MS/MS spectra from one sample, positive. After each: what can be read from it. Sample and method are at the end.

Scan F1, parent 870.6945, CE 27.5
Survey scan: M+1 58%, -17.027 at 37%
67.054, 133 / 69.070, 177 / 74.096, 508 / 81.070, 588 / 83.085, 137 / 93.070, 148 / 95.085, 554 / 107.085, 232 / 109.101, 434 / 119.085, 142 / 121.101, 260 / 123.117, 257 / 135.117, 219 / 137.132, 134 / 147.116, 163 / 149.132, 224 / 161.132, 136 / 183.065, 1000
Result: By mass alone: 95.085 C7H11+, 81.070 C6H9+, 74.096 C4H12N+. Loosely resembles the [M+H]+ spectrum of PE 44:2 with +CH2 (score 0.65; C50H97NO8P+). Retention 23.4 min.

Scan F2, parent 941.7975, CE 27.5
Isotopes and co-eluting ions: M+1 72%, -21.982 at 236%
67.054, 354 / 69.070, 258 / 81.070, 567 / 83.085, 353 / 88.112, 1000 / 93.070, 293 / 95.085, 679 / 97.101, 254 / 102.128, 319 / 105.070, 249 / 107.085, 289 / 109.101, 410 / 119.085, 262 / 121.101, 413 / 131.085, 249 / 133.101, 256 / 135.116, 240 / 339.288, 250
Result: By mass alone: 95.085 C7H11+, 88.112 C5H14N+, 81.070 C6H9+. Retention 23.4 min.

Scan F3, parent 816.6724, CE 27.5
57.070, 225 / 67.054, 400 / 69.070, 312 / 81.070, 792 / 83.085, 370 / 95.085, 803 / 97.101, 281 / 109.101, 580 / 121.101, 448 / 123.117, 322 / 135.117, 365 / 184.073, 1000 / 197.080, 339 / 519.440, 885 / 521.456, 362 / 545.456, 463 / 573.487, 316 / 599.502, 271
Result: By mass alone: 109.101 C8H13+, 95.085 C7H11+, 81.070 C6H9+. The spectrum may be mixed. Retention 23.4 min.

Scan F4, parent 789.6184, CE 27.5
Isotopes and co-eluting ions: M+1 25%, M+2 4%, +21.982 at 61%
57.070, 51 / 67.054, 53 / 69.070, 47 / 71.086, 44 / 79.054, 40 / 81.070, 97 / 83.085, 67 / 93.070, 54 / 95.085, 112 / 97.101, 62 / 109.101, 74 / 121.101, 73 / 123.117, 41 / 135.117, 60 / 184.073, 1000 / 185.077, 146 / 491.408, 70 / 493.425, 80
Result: Lipid PC 36:1 (C44H86NO8P, [M+H]+); chains and positions are not fixed. What was isolated is the M+1 isotope of that ion. Estimated probability 0.90. Retention 23.4 min.

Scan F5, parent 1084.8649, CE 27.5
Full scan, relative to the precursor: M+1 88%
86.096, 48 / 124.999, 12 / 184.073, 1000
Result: Likely formula C66H118NO8P ([M+H]+, ion C66H119NO8P+). Likely class: Glycerophospholipids. Estimated probability 0.73. Retention 23.4 min.

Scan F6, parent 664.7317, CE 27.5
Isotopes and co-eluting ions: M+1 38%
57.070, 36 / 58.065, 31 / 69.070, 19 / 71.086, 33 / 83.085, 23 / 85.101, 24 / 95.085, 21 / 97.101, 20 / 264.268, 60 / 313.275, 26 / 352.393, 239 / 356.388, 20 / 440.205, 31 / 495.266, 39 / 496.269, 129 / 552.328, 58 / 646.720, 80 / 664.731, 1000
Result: Precursor loses H2O to 646.720. By mass alone: 71.086 C5H11+, 58.065 C3H8N+, 57.070 C4H9+. Retention 23.4 min.

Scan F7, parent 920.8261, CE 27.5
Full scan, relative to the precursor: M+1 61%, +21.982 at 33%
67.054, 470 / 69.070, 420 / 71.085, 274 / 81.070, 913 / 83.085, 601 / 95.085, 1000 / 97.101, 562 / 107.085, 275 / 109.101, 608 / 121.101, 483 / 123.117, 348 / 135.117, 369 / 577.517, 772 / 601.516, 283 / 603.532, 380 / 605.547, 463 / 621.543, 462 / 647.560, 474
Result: Ion formula probably C57H110NO7+. Retention 23.4 min.

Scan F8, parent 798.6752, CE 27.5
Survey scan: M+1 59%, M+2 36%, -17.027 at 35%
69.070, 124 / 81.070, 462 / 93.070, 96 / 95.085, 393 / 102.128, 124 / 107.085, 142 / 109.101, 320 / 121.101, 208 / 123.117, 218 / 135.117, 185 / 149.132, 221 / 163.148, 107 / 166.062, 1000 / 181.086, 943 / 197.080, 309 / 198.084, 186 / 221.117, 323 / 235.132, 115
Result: By mass alone: 109.101 C8H13+, 95.085 C7H11+, 81.070 C6H9+. Retention 23.4 min.

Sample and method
Instrument: Thermo Q Exactive Orbitrap
Sample metadata: method: positive mode; run type: pooled QC; treatment: Control Diet; genotype: WT; sample source: Heart; material: Heart
Project: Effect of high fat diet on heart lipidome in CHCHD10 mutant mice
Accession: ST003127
